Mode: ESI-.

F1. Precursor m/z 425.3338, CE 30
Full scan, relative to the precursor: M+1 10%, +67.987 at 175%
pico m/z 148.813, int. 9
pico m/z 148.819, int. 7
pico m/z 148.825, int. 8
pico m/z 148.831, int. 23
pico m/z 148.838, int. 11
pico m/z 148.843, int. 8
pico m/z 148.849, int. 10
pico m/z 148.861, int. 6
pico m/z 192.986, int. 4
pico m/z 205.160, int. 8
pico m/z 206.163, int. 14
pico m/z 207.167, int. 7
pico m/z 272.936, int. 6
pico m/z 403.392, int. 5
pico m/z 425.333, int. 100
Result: Tentative composition C29H43O2-. What was isolated is the M+2 isotope of that ion. Retention time: 472 s.

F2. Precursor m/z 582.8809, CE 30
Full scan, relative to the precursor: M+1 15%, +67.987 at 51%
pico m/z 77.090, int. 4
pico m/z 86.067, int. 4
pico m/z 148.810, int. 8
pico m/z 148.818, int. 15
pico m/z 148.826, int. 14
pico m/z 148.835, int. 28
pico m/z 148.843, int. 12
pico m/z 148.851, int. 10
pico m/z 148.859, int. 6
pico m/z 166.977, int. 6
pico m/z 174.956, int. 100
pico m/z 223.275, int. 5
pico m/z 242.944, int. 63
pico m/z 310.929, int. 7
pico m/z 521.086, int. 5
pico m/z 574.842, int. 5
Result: Reads as inorganic or metal-containing ion. (p = 0.80). Retention time: 492 s.

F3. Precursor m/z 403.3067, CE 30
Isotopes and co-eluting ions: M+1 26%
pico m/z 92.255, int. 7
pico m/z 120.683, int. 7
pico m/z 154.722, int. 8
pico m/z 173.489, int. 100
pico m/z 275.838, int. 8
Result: Tentative composition C22H43O6-. This scan alone may not settle the call. Some main peaks are unassigned, so the spectrum may be mixed. Retention time: 467 s.

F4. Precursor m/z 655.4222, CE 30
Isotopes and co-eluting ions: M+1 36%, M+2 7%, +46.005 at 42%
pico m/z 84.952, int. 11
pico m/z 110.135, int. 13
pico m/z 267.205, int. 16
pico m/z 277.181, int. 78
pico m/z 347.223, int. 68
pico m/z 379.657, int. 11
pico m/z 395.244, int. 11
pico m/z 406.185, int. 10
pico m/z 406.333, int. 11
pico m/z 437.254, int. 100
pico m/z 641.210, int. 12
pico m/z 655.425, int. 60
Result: [M-H]- of C39H60O8; a weak lead is CC(C)(C)c1cc(CCC(=O)OCC(CO)(CO)COC(=O)CCc2cc(C(C)(C)C)c(O)c(C(C)(C)C)c2)cc(C(C)(C)C)c1O or something close to it. (p = 0.52). Retention time: 479 s.
Structure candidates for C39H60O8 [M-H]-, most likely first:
- CC(C)(C)c1cc(CCC(=O)OCC(CO)(CO)COC(=O)CCc2cc(C(C)(C)C)c(O)c(C(C)(C)C)c2)cc(C(C)(C)C)c1O (0.37)
- not listed (0.63)
Annotated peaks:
- 277.181 C17H25O3-
- 347.223 C21H31O4-
- 395.244 C22H35O6-
- 437.254 C24H37O7-
- 655.425 precursor

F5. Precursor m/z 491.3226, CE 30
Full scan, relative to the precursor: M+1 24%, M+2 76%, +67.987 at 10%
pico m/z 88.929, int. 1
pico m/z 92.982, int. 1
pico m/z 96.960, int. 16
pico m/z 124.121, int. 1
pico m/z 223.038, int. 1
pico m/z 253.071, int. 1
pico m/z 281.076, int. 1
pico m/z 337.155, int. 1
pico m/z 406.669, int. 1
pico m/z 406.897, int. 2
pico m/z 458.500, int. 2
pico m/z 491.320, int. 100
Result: Likely CCC(C=CC(C)C1CCC2C3CC=C4CC(OS(=O)(=O)O)CCC4(C)C3CCC12C)C(C)C or a close isomer (C29H48O4S, [M-H]-). This scan alone may not settle the call. (p = 0.76). Retention time: 466 s.
Structure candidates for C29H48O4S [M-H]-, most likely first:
- CCC(C=CC(C)C1CCC2C3CC=C4CC(OS(=O)(=O)O)CCC4(C)C3CCC12C)C(C)C (0.24)
- Hymenosulfate, CC(=CC(C)C1CCC2C3CC=C4CC(OS(=O)(=O)O)CCC4(C)C3CCC12C)C(C)C(C)C (0.10)
- C=C(C)C(C)C(C)CC(C)C1CCC2C3CC=C4CC(OS(=O)(=O)O)CCC4(C)C3CCC12C (0.09)
- CC(C)C(CCC(C)C1CCC2C3CC=C4C5CC5(C)CCC4(C)C3CCC12C)OS(=O)(=O)O (0.05)
- not listed (0.52)
Annotated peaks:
- 96.960 HO4S-
- 491.320 precursor

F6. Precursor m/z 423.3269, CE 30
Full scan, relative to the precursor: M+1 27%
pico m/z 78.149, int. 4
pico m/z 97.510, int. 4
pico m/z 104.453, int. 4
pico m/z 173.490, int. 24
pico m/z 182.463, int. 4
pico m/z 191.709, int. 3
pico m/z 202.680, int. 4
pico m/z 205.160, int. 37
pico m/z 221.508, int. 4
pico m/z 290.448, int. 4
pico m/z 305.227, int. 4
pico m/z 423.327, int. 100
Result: Ion formula C29H43O2-; adduct and structure open. This scan alone may not settle the call. Retention time: 493 s.

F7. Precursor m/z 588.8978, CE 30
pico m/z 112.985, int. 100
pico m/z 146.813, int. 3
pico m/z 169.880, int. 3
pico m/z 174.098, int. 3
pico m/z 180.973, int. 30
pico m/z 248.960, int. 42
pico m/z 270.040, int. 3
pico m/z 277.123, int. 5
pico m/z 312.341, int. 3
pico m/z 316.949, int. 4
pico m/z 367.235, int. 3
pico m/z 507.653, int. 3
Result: Reads as inorganic or metal-containing ion. (p = 0.80) The spectrum may be mixed. Retention time: 480 s.

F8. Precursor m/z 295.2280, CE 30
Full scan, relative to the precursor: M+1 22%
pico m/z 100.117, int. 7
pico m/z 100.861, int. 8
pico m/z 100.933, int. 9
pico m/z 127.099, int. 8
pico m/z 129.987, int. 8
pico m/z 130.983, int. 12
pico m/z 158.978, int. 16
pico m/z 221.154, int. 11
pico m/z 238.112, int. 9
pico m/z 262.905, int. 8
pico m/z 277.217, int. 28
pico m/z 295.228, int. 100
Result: Tentative composition C18H31O3-. Retention time: 475 s.

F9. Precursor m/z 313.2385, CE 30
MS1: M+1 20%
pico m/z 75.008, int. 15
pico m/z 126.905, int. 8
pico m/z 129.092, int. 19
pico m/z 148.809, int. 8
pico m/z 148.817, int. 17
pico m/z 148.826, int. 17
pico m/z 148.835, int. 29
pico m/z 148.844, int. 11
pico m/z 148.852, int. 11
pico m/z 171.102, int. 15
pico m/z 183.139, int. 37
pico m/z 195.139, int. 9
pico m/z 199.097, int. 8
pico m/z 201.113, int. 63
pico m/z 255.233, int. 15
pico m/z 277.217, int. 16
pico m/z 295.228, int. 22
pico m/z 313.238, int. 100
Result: Likely the lipid FA 18:1;O2 (C18H34O4, [M-H]-). (p = 0.72). Retention time: 478 s.
Annotated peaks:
- 75.008 C2H3O3-
- 129.092 C7H13O2-
- 171.102 C9H15O3-
- 183.139 C11H19O2-
- 195.139 C12H19O2-
- 199.097 C10H15O4-
- 201.113 C10H17O4-
- 255.233 C16H31O2-
- 277.217 C18H29O2-
- 295.228 C18H31O3-
- 313.238 precursor

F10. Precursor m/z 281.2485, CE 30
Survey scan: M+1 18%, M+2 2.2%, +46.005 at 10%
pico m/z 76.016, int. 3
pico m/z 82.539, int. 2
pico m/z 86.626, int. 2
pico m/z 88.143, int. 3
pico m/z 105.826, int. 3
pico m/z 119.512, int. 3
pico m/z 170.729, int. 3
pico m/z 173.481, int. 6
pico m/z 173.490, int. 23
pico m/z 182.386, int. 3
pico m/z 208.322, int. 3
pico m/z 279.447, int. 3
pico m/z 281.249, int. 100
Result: Tentative composition C18H33O2-. This scan alone may not settle the call. Retention time: 496 s.

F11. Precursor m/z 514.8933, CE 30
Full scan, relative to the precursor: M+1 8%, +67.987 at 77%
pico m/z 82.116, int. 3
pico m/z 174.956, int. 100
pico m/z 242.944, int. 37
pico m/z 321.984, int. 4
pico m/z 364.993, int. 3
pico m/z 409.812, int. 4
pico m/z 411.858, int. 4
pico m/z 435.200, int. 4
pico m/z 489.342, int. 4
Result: Reads as inorganic or metal-containing ion. (p = 0.65). Retention time: 490 s.

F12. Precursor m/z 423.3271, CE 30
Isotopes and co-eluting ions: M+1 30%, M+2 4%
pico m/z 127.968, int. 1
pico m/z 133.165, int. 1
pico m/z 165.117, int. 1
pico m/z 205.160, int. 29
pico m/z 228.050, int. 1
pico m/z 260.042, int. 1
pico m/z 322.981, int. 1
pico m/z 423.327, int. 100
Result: Likely formula C29H44O2 ([M-H]-, ion C29H43O2-). (p = 0.86). Retention time: 478 s.
Structure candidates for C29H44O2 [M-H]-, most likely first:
- CC(C)(C)c1cc(Cc2cc(C(C)(C)C)cc(C(C)(C)C)c2O)c(O)c(C(C)(C)C)c1 (0.19)
- Antioxidant 702, CC(C)(C)c1cc(Cc2cc(C(C)(C)C)c(O)c(C(C)(C)C)c2)cc(C(C)(C)C)c1O (0.06)
- CC(C)(C)CC(C)(C)c1ccc(O)c(Cc2cc(C(C)(C)CC(C)(C)C)ccc2O)c1 (0.06)
- CC(C)CCCCCc1ccc(O)c(Cc2cc(CCCCCC(C)C)ccc2O)c1 (0.06)
- 2-[(2-hydroxy-4-octylphenyl)methyl]-5-octylphenol, CCCCCCCCc1ccc(Cc2ccc(CCCCCCCC)cc2O)c(O)c1 (0.06)
- not listed (0.57)
Annotated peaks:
- 205.160 C14H21O-
- 423.327 precursor

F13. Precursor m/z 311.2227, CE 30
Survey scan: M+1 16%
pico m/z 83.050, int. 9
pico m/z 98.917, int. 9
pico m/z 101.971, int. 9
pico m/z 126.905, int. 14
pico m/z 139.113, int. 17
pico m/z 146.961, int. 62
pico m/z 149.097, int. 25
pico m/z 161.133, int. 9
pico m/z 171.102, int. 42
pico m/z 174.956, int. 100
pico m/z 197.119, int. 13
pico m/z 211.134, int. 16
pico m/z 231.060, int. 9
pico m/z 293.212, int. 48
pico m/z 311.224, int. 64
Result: Tentative composition C18H31O4-. Retention time: 473 s.

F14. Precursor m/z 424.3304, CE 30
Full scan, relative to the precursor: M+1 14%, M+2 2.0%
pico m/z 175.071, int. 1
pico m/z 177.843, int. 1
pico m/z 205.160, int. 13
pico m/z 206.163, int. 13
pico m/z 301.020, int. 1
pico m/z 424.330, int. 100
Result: Ion formula C29H43O2-; adduct and structure open. What was isolated is the M+1 isotope of that ion. Retention time: 466 s.

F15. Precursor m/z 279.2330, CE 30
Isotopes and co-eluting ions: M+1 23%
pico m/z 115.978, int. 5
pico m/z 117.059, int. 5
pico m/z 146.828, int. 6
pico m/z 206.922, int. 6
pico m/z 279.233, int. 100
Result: Tentative composition C18H31O2-. Retention time: 489 s.

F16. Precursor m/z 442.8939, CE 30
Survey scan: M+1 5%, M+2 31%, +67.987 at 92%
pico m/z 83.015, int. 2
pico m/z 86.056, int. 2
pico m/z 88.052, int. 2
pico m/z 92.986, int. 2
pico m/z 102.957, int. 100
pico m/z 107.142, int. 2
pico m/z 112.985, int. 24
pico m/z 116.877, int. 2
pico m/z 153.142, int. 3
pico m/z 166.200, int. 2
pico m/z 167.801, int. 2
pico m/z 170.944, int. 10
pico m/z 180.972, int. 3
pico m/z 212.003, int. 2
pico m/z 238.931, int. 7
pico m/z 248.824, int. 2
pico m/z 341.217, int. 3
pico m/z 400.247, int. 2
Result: Reads as inorganic or metal-containing ion. (p = 0.80). Retention time: 496 s.

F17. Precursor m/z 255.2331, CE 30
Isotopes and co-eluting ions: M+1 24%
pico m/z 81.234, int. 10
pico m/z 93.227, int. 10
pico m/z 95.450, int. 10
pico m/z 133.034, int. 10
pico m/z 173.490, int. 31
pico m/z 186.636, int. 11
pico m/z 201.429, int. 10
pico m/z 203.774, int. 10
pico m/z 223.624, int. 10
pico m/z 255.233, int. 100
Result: Tentative composition C16H31O2-. This scan alone may not settle the call. Retention time: 468 s.

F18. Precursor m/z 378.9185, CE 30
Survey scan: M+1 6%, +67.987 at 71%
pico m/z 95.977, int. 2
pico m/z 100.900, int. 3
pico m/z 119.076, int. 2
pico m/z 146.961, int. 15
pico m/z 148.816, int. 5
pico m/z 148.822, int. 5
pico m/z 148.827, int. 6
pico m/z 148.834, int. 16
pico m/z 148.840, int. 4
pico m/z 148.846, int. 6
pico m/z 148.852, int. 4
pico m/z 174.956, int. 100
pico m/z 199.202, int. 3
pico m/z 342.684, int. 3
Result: Reads as inorganic or metal-containing ion. (p = 0.80). Retention time: 487 s.

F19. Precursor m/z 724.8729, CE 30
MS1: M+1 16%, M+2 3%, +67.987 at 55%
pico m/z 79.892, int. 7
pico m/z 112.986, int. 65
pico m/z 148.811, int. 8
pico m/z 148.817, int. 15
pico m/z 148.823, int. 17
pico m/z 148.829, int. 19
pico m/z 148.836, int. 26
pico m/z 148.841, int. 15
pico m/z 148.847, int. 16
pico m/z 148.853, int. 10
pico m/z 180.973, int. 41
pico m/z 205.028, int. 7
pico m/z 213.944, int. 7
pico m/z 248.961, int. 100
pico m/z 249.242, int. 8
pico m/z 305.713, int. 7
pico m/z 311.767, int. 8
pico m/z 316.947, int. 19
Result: Likely salt cluster ion: C11H7O18F6Na8-. (p = 0.84). Retention time: 494 s.

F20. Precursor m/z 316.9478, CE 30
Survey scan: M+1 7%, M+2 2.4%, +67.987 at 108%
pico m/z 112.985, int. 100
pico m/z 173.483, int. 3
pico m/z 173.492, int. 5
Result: Reads as inorganic or metal-containing ion. This scan alone may not settle the call. (p = 0.78). Retention time: 477 s.

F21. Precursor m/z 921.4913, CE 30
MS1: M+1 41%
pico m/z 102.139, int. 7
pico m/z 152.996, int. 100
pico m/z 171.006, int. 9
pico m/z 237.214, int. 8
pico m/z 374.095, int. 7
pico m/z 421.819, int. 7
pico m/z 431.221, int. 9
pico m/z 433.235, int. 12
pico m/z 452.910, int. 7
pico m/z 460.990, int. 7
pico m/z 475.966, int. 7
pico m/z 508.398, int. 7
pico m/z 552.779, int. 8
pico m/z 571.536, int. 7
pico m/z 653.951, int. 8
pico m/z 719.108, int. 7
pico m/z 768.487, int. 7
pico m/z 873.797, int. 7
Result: Likely formula C45H80O15P2 ([M-H]-, ion C45H79O15P2-). Likely class: Glycerophospholipids. (p = 0.99). Retention time: 475 s.
Structure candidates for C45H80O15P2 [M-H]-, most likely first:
- CCC=CC=CC=CC=CCCCCCC(=O)OCC(O)COP(=O)(O)OCC(O)COP(=O)(O)OCC(O)COC(=O)CCCCCCCCCC=CCCCCCCCC (0.05)
- CCC=CC=CC=CC=CCCCCCCCC(=O)OCC(O)COP(=O)(O)OCC(O)COP(=O)(O)OCC(O)COC(=O)CCCCCCCCCC=CCCCCCC (0.04)
- CCC=CC=CC=CC=CC=CCCCCCC(=O)OCC(O)COP(=O)(O)OCC(O)COP(=O)(O)OCC(O)COC(=O)CCCCCCCCCCCCCCCCC (0.03)
- CCC=CC=CC=CCCCCCCCCCC(=O)OCC(O)COP(=O)(O)OCC(O)COP(=O)(O)OCC(O)COC(=O)CCCCCCCCC=CC=CCCCCC (0.03)
- not listed (0.85)
Annotated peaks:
- 152.996 C3H6O5P-
- 171.006 C3H8O6P-
- 433.235 C21H38O7P-

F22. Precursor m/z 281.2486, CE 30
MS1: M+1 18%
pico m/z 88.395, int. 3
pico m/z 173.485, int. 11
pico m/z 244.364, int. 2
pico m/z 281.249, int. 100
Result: Tentative composition C18H33O2-. This scan alone may not settle the call. Retention time: 489 s.

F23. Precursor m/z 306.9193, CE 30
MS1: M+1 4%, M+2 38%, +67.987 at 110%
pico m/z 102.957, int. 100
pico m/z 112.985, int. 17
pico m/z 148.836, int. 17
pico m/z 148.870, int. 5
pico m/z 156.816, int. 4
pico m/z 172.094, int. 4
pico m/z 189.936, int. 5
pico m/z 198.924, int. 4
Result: Reads as inorganic or metal-containing ion. (p = 0.80). Retention time: 483 s.

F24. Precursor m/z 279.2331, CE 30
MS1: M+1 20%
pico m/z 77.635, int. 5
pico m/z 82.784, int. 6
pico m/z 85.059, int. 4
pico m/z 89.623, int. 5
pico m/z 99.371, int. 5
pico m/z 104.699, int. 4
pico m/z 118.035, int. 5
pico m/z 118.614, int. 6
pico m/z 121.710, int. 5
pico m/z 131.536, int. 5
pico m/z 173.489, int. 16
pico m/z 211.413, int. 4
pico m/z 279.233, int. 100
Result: Tentative composition C18H31O2-. This scan alone may not settle the call. Retention time: 475 s.

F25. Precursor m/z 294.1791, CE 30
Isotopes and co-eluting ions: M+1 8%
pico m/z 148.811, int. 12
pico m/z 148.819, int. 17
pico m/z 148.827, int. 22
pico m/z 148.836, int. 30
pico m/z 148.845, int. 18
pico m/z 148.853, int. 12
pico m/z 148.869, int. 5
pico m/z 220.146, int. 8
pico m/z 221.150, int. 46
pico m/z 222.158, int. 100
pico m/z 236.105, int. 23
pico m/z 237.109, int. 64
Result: Ion formula C17H25O4-; adduct and structure open. What was isolated is the M+1 isotope of that ion. Retention time: 481 s.

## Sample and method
Sample origin: Helicoverpa armigera
Acquired on: Thermo Fusion Tribrid Orbitrap
Method: negative mode
Medium: artificial diet
Time: late response (48 h)
Material: whole larvae
Treatment: artificial diet (control)
Run details: sample source: Late
Data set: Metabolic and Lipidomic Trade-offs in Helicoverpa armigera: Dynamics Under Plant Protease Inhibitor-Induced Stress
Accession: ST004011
